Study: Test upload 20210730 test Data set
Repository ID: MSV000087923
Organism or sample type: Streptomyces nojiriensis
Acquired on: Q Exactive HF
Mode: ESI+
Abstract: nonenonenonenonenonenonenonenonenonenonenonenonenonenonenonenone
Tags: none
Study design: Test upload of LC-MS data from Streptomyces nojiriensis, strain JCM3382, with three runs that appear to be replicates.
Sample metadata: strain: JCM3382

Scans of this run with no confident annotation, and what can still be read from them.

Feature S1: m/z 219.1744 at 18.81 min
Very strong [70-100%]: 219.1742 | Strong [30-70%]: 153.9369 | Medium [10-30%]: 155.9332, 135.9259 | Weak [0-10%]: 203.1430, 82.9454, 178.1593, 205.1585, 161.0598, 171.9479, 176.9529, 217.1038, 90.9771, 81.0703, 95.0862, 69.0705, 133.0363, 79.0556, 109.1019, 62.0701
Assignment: Tentative composition C15H23O+. The call may need more than this one scan.

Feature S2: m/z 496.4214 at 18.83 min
Very strong [70-100%]: 89.0602 | Strong [30-70%]: 133.0859 | Medium [10-30%]: 177.1118 | Weak [0-10%]: 283.1754 [C12H27O7+], 90.0633, 134.0893, 195.1224, 239.1491, 184.0738, 107.0705
Assignment: C26H58NO7+; most likely C26H54O7 as [M+NH4]+. No structure assigned.
Chance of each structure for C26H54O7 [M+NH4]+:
  3,6,9,12,15,18-Hexaoxadotriacontan-1-ol, CCCCCCCCCCCCCCOCCOCCOCCOCCOCCOCCO 30%
  CCCCCCCCCCCCC(C)OCCOCCOCCOCCOCCOCCO (in silico) 7%
  other 63%

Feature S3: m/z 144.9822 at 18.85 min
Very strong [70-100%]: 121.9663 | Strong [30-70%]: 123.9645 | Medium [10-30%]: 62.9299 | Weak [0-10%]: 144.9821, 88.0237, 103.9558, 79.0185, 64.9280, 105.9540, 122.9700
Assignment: Reads as inorganic or metal-containing ion.

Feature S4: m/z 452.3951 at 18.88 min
Very strong [70-100%]: 89.0602, 133.0859 | Medium [10-30%]: 239.1487 [C10H23O6+] | Weak [0-10%]: 177.1120, 134.0892, 151.0968 [C6H15O4+], 195.1228 [C8H19O5+], 57.0707 [C4H9+], 90.0636, 371.1614, 71.0861, 85.1017, 109.1016, 87.0446, 240.1527, 107.0706
Assignment: [M+NH4]+ of C24H50O6; probably CCCCCCCCCCCCCCOCCOCCOCCOCCOCCO or a near isomer. Class: Organooxygen compounds.
Chance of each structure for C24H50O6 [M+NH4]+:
  CCCCCCCCCCCCCCOCCOCCOCCOCCOCCO 73%
  other 27%

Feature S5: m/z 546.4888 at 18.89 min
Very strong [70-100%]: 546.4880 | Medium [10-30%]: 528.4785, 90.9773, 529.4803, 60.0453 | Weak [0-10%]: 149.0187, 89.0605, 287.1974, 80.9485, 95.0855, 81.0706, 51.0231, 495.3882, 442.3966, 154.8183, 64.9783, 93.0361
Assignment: Tentative composition C35H64NO3+.

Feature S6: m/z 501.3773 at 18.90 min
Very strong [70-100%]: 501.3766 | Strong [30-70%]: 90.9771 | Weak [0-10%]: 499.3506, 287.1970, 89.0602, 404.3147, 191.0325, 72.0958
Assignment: Tentative composition C26H54NaO7+. This ion alone may not settle the call.

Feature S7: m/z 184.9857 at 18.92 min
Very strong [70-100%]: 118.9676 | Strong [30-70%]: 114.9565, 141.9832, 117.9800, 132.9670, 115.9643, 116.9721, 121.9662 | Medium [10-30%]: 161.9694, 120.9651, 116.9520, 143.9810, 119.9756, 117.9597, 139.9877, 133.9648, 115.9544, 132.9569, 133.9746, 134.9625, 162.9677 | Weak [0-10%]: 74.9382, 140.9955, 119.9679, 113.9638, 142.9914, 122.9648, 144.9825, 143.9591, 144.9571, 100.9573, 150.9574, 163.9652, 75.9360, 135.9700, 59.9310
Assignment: Reads as inorganic or metal-containing ion.

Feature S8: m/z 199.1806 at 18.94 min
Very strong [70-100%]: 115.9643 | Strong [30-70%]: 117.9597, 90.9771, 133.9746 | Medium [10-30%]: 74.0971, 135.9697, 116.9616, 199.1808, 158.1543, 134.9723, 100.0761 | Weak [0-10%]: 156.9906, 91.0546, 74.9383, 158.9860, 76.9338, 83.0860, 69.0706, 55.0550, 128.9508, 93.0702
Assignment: C11H23N2O+; most likely C11H22N2O as [M+H]+. No structure assigned. Some main peaks are unassigned, so the spectrum may be mixed.

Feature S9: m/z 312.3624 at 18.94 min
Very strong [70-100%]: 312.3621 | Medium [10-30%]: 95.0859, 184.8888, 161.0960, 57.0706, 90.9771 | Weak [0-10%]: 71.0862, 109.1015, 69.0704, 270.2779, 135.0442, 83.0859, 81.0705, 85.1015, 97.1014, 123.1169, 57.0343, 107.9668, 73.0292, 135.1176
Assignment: Tentative composition C21H46N+. The call may need more than this one scan.

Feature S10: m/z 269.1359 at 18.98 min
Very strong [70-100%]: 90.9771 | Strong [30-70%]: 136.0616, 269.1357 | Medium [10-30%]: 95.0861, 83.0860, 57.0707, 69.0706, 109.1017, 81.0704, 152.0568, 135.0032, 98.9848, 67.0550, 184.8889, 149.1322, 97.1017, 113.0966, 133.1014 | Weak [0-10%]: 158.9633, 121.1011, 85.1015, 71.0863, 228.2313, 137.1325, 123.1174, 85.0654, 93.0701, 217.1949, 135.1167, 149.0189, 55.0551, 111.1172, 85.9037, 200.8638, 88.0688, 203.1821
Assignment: Tentative composition C12H22NaO5+. The call may need more than this one scan.

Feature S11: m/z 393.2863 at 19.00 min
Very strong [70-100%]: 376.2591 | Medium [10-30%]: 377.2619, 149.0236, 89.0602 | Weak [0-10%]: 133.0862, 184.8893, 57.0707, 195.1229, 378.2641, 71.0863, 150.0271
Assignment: Tentative composition C21H37N4O3+.

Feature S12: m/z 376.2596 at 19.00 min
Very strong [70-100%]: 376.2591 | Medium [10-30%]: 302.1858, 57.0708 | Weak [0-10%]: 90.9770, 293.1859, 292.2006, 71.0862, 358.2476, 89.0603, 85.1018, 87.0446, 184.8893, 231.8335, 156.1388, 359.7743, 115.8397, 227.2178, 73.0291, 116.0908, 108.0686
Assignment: Tentative composition C21H34N3O3+.

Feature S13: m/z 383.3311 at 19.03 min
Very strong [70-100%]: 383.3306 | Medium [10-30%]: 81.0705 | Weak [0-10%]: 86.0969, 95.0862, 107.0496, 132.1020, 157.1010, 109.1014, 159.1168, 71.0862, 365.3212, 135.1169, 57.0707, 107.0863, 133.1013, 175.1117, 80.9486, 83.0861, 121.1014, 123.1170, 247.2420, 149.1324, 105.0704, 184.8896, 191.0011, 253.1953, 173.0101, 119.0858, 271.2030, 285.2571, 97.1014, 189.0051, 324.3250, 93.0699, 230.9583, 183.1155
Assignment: Mass differences fit H2O to 365.3212. Low-mass fragments fit 159.1168 C12H15+, 157.1010 C12H13+, 149.1324 C11H17+, 135.1169 C10H15+, 133.1013 C10H13+, 132.1020 C6H14NO2+, 123.1170 C9H15+, 121.1014 C9H13+, 119.0858 C9H11+, 109.1014 C8H13+, 107.0496 C7H7O+, 105.0704 C8H9+, 97.1014 C7H13+, 95.0862 C7H11+, 93.0699 C7H9+, 86.0969 C5H12N+, 83.0861 C6H11+.

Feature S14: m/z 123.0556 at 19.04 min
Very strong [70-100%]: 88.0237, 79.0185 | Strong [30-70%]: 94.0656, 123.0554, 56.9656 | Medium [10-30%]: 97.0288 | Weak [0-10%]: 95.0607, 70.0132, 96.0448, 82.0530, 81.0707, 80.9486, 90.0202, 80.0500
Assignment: C6H7N2O+; most likely C6H6N2O as [M+H]+. No structure assigned. Some main peaks are unassigned, so the spectrum may be mixed.

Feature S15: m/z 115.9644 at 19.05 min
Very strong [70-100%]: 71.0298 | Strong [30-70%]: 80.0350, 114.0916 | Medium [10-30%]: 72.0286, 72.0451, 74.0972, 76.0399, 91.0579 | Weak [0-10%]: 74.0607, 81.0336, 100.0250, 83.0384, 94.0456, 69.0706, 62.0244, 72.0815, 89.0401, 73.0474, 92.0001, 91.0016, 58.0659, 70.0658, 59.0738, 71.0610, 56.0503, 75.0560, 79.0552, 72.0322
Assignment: Not annotated.

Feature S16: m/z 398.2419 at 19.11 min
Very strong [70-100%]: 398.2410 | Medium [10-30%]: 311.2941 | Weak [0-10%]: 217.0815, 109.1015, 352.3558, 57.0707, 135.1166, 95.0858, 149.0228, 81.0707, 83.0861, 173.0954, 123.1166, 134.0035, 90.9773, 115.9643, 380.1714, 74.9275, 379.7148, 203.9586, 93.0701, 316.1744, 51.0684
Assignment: Tentative composition C21H33N3NaO3+. This ion alone may not settle the call.
